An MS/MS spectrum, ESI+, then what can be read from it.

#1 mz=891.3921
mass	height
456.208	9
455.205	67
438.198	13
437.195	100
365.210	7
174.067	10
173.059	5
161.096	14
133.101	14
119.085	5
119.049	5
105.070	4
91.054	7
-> Small ions: 133.101 C10H13+, 91.054 C7H7+. Retention time: 4.6 min.

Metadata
Sample origin: Alternaria
Mass spectrometer: Q Exactive
This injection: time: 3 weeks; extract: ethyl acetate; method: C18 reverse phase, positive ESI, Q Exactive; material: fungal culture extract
Project: Chemical and Genetic Fungal Diversity
